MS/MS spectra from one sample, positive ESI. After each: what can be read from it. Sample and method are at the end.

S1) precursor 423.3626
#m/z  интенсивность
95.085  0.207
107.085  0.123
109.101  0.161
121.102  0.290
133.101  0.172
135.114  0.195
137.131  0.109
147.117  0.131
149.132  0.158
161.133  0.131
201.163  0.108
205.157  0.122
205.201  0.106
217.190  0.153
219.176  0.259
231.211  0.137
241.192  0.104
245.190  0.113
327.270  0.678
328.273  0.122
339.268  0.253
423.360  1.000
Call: Likely formula C30H46O ([M+H]+, ion C30H47O+). Elutes at 8.2 min.

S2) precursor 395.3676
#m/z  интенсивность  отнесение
81.070  0.065  C6H9+
95.086  0.033  C7H11+
97.102  0.020  C7H13+
105.070  0.019  C8H9+
107.086  0.023  C8H11+
111.118  0.023
119.085  0.023  C9H11+
131.085  0.024  C10H11+
133.101  0.077  C10H13+
135.115  0.017
145.101  0.140  C11H13+
147.116  0.073  C11H15+
157.101  0.027  C12H13+
159.116  0.120  C12H15+
161.132  0.023  C12H17+
173.132  0.037  C13H17+
199.148  0.020  C15H19+
213.164  0.030  C16H21+
241.195  0.028  C18H25+
255.211  0.026  C19H27+
275.274  0.031  C20H35+
395.368  1.000  C29H47+ precursor
Call: Tentative composition C29H47+. Class: Steroids and steroid derivatives. Elutes at 8.2 min.
Chance of each structure: Ikshusterol, CCC(CCC(C)C1CCC2C3C(O)C=C4CC(O)CCC4(C)C3CCC12C)C(C)C as [M+H-2H2O]+: 0.19; Stigmast-4-ene-3,6-diol, CCC(CCC(C)C1CCC2C3CC(O)C4=CC(O)CCC4(C)C3CCC12C)C(C)C as [M+H-2H2O]+: 0.04; CCC(CCC(C)C1CCC2C3C=CC4=CC=CCC4(C)C3CCC12C)C(C)C as [M+H]+: 0.04; none of these: 0.73

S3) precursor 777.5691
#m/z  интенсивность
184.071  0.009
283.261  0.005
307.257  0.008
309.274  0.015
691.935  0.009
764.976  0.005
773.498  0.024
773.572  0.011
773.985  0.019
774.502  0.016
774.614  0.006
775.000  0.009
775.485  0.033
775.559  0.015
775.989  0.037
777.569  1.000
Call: Tentative composition C40H82NaO12+. This ion alone may not settle the call. Elutes at 8.2 min.

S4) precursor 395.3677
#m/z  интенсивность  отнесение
81.071  0.046  C6H9+
83.086  0.021  C6H11+
95.086  0.035  C7H11+
97.102  0.024  C7H13+
105.070  0.024  C8H9+
109.103  0.024
111.117  0.033  C8H15+
119.087  0.029
123.117  0.021  C9H15+
131.085  0.020  C10H11+
133.101  0.076  C10H13+
137.134  0.026
145.101  0.139  C11H13+
147.116  0.061  C11H15+
157.101  0.030  C12H13+
159.117  0.106  C12H15+
161.133  0.024  C12H17+
173.132  0.042  C13H17+
187.147  0.028
199.146  0.029
241.195  0.031  C18H25+
395.368  1.000  C29H47+ precursor
Call: Tentative composition C29H47+. Class: Steroids and steroid derivatives. Elutes at 8.2 min.
Chance of each structure: Ikshusterol, CCC(CCC(C)C1CCC2C3C(O)C=C4CC(O)CCC4(C)C3CCC12C)C(C)C as [M+H-2H2O]+: 0.19; Stigmast-4-ene-3,6-diol, CCC(CCC(C)C1CCC2C3CC(O)C4=CC(O)CCC4(C)C3CCC12C)C(C)C as [M+H-2H2O]+: 0.04; CCC(CCC(C)C1CCC2C3C=CC4=CC=CCC4(C)C3CCC12C)C(C)C as [M+H]+: 0.04; none of these: 0.73

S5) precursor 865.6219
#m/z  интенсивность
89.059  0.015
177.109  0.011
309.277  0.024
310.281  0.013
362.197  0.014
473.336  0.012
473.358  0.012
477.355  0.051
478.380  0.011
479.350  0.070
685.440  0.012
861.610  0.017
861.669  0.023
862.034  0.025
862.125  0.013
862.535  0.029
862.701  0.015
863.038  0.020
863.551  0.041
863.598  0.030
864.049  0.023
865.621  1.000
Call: Tentative composition C44H90NaO14+. This ion alone may not settle the call. Elutes at 8.2 min.

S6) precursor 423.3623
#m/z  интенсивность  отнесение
95.085  0.083  C7H11+
107.086  0.086  C8H11+
109.101  0.124  C8H13+
121.101  0.116  C9H13+
123.116  0.073  C9H15+
133.102  0.097  C10H13+
147.117  0.101  C11H15+
161.133  0.099  C12H17+
175.147  0.064
189.166  0.060
191.179  0.062  C14H23+
201.165  0.076
205.195  0.098  C15H25+
217.195  0.159  C16H25+
219.174  0.197  C15H23O+
231.212  0.054
245.188  0.058
327.269  0.546  C23H35O+ loss of C7H12
328.271  0.126
339.269  0.197  C24H35O+ loss of C6H12
340.273  0.062
423.363  1.000  C30H47O+ precursor
Call: Likely formula C30H46O ([M+H]+, ion C30H47O+). Elutes at 8.2 min.

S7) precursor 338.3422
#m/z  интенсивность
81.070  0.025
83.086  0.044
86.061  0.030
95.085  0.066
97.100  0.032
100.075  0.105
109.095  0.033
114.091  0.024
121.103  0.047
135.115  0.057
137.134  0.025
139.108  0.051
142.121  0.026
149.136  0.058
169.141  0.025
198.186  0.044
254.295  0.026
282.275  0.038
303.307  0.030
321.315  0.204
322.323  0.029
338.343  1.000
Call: Likely the lipid FA 22:1 amide (C22H43NO, [M+H]+). Elutes at 8.2 min.

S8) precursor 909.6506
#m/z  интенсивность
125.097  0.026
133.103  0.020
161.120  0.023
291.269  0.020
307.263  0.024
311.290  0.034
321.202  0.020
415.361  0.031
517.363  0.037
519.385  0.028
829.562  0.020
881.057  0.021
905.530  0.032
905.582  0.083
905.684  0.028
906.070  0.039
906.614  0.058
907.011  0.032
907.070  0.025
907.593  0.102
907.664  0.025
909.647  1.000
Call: Tentative composition C46H94NaO15+. This ion alone may not settle the call. Elutes at 8.2 min.

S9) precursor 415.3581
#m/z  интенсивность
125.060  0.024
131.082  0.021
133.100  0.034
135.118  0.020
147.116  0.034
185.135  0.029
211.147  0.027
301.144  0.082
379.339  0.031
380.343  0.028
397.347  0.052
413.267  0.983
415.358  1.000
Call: Tentative composition C28H47O2+. This scan alone may not settle the call. Elutes at 8.2 min.

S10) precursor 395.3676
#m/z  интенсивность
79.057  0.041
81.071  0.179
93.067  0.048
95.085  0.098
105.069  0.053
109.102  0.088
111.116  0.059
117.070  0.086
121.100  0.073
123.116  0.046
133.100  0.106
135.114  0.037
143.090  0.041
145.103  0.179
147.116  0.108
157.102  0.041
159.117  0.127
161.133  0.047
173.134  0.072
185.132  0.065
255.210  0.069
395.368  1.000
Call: Tentative composition C29H47+. This scan alone may not settle the call. Elutes at 8.2 min.

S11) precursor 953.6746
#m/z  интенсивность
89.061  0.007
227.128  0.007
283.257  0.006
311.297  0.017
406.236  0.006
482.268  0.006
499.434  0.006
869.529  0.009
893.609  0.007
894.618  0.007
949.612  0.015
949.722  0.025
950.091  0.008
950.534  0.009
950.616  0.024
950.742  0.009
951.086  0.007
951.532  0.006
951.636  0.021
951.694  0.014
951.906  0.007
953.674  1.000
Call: The ion is C48H98NaO16+. This ion alone may not settle the call. Elutes at 8.1 min.

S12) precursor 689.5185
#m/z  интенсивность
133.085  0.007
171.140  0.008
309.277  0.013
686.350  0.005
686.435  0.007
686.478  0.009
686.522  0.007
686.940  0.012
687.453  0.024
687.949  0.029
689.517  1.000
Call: Tentative composition C36H74NaO10+. This ion alone may not settle the call. Elutes at 8.3 min.

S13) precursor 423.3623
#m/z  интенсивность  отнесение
95.086  0.057  C7H11+
107.085  0.069  C8H11+
109.101  0.122  C8H13+
121.100  0.109
133.100  0.054  C10H13+
135.118  0.058  C10H15+
137.132  0.053  C10H17+
147.116  0.057  C11H15+
161.133  0.062  C12H17+
175.147  0.056
191.181  0.063
201.163  0.047  C15H21+
205.196  0.095  C15H25+
217.194  0.109
219.174  0.186  C15H23O+
245.191  0.052  C17H25O+
313.251  0.049
327.268  0.518  C23H35O+ loss of C7H12
328.272  0.093
339.267  0.189  C24H35O+ loss of C6H12
340.274  0.050
423.363  1.000  C30H47O+ precursor
Call: Likely formula C30H46O ([M+H]+, ion C30H47O+). Elutes at 8.2 min.

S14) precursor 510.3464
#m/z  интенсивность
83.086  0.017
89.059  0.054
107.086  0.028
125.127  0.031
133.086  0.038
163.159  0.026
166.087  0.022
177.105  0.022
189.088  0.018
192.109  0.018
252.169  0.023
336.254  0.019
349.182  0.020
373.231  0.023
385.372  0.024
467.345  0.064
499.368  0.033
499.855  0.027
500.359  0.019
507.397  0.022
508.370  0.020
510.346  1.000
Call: Tentative composition C25H54NO5P2+. This scan alone may not settle the call. Elutes at 8.1 min.

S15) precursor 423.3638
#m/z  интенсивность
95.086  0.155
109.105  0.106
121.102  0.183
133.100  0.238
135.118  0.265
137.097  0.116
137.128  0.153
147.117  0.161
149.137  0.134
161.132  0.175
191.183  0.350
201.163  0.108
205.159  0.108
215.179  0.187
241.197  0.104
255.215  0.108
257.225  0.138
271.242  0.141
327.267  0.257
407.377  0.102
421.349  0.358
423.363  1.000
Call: The ion is C30H47O+. This scan alone may not settle the call. Elutes at 8.1 min.
